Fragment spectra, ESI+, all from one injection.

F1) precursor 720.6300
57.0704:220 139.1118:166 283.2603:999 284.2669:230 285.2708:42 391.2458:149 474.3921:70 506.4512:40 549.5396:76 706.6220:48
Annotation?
Ion formula probably C41H86NO8+. A better scan would help confirm this. Retention 820 s.
Peaks: m/z 57.0704 C4H9+ | m/z 139.1118 C9H15O+ | m/z 283.2603 C18H35O2+
Possible structures for C41H82O8 [M+NH4]+ (probability): CCCCCCCCCCCCCCCC(=O)OCCOCCOCCOCCOCCOCCOCCCCCCCCCCCCC, p=0.28 | other, p=0.72

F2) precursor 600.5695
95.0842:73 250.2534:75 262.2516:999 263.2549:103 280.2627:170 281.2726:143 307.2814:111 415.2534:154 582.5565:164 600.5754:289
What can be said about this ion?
Losses from the precursor: H2O to 582.5565. Tentative formulas, best first: C40H74NO2+ (44% of fragment height). The first would be C40H73NO2 as [M+H]+. If C40H74NO2+: fragments: 582.5565 C40H72NO+, 280.2627 C18H34NO+, 262.2516 C18H32N+, 95.0842 C7H11+. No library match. Retention 844 s.

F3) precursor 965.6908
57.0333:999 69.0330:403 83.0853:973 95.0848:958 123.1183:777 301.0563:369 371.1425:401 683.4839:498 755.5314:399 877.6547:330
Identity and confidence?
Small ions: 95.0848 C7H11+, 83.0853 C6H11+, 57.0333 C3H5O+. No confident formula. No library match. Retention 826 s.

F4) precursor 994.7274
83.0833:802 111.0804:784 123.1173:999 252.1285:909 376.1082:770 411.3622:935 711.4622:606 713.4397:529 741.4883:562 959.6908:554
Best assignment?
Small ions: 111.0804 C7H11O+. No confident formula. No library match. Retention 818 s.

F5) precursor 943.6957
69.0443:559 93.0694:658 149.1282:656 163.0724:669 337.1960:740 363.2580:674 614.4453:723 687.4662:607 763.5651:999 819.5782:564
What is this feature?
Small ions: 93.0694 C7H9+, 69.0443 C3H5N2+. No confident formula. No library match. Retention 829 s.

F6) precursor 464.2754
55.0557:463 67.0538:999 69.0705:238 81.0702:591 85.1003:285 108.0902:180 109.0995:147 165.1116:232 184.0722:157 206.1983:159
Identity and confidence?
C22H43NO7P+; most likely C22H42NO7P as [M+H]+. No structure assigned. Likely class: Glycerophospholipids. A better scan would help confirm this. Retention 863 s.
Peaks: m/z 67.0538 C5H7+ | m/z 69.0705 C5H9+ | m/z 81.0702 C6H9+ | m/z 85.1003 C6H13+ | m/z 165.1116 C7H17O4+

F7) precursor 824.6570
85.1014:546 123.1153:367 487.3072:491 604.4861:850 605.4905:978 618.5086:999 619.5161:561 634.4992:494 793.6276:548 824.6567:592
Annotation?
Small ions: 85.1014 C6H13+. No confident formula. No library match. Retention 841 s.

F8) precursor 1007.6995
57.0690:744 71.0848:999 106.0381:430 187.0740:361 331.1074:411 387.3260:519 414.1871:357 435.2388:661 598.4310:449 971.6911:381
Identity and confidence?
Small ions: 71.0848 C5H11+, 57.0690 C4H9+. No confident formula. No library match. Retention 828 s.

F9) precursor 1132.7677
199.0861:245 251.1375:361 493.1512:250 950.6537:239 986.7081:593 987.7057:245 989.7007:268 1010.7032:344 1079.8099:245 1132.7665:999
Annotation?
Losses from the precursor: C6H10O4 to 986.7081. No confident formula. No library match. Retention 858 s.

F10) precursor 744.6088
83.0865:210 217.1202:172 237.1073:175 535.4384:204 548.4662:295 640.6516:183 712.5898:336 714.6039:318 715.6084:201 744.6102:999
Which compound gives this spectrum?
No confident formula. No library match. Retention 838 s.

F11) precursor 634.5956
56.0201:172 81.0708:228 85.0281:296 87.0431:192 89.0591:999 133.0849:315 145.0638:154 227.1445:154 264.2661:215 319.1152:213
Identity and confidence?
Small ions: 89.0591 C4H9O2+, 87.0431 C4H7O2+, 85.0281 C4H5O2+. No confident formula. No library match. Retention 838 s.

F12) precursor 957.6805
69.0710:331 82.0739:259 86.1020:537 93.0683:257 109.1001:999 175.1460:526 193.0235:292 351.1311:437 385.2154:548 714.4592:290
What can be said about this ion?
Likely the lipid PI 44:2 (C53H99O13P, [M+H-H2O]+). Retention 823 s.

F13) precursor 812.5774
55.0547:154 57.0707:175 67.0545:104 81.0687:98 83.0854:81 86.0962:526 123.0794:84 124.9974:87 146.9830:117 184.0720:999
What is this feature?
Ion formula probably C45H83NO9P+. Retention 855 s.
Peaks: m/z 55.0547 C4H7+ | m/z 67.0545 C5H7+ | m/z 81.0687 C6H9+ | m/z 83.0854 C6H11+ | m/z 86.0962 C5H12N+ | m/z 123.0794 C8H11O+ | m/z 146.9830 C4H4O4P+

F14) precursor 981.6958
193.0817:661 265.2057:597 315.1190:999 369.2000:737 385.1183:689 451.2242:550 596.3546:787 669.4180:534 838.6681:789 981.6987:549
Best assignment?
No confident formula. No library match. Retention 820 s.

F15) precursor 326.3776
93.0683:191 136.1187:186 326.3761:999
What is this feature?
Composition C22H48N+; not identified further. A better scan would help confirm this. Retention 856 s.

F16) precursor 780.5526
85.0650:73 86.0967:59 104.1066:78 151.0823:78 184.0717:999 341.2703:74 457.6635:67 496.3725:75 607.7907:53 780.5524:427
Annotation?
C44H79NO8P+; most likely C44H78NO8P as [M+H]+. No structure assigned. Retention 898 s.
Peaks: m/z 85.0650 C5H9O+ | m/z 86.0967 C5H12N+ | m/z 104.1066 C5H14NO+ | m/z 496.3725 C25H55NO6P+ | m/z 780.5524 precursor

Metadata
Sample origin: Tunicata
Acquired on: 6545 Q-TOF LC/MS
Preparation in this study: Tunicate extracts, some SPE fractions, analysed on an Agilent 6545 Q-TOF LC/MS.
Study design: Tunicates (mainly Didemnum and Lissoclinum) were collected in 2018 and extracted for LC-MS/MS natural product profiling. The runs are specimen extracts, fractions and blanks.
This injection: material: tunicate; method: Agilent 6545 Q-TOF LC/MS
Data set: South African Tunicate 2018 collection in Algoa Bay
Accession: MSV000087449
